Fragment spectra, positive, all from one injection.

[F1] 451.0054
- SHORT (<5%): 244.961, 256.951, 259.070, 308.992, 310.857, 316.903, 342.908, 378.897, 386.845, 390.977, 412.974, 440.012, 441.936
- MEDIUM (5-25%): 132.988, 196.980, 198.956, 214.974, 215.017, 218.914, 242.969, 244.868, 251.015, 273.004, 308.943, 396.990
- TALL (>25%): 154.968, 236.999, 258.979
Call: Reads as inorganic or metal-containing ion. RT 2.5 min.

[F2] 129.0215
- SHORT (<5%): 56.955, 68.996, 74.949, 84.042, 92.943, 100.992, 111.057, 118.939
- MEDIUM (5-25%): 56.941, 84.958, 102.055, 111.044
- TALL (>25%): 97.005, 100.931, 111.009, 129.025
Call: Reads as inorganic or metal-containing ion. This scan alone may not settle the call. RT 2.6 min.

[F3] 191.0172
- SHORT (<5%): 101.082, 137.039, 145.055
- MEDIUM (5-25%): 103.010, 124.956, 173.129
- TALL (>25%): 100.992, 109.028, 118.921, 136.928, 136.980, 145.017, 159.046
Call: Best ion formula, uncertain: C6H7O7+. This scan alone may not settle the call. Some main peaks are unassigned, so the spectrum may be mixed. RT 2.4 min.

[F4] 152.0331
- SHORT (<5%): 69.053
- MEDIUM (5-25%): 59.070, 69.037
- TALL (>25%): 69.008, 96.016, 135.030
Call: Best ion formula, uncertain: C5H7NNaO3+. Another ion of the same compound would help confirm this. RT 2.4 min.

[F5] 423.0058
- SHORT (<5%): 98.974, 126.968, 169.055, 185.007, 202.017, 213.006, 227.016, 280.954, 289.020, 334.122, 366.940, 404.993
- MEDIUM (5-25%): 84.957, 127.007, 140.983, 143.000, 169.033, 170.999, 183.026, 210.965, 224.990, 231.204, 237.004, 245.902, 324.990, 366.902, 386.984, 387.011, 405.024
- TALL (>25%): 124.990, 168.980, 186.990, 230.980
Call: Reads as metal adduct ion. RT 2.4 min.

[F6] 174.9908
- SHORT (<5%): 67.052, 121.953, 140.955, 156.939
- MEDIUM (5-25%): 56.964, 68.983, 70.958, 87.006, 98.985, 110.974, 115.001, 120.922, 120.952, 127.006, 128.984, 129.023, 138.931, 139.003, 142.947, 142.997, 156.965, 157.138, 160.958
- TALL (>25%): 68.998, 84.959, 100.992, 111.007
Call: Neutral losses: C2H2O3 to 100.992. No confident formula. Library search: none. RT 2.6 min.

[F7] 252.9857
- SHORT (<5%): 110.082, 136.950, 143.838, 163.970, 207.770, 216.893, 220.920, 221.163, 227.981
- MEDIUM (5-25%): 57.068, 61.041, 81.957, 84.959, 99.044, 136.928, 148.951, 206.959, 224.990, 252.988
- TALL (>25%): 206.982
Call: Reads as inorganic or metal-containing ion. RT 2.4 min.

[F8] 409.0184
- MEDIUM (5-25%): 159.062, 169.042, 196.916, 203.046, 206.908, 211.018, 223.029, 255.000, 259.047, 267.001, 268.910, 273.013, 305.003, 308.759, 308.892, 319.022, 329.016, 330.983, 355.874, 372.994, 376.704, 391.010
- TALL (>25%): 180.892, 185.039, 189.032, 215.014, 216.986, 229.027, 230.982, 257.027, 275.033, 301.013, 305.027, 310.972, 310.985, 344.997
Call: Likely iron adduct ion: FeC16H17O9+. This scan alone may not settle the call. RT 2.4 min.

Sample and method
Source: Mus musculus
MS platform: 6545 Q-TOF LC/MS
This injection: latitude and longitude as deposited: 40.00 N, 83.02 W; treatment: ARDS, LPS; material: bronchoalveolar lavage fluid; extract: chloroform-methanol-water (1:3:1); health: ARDS
Dataset: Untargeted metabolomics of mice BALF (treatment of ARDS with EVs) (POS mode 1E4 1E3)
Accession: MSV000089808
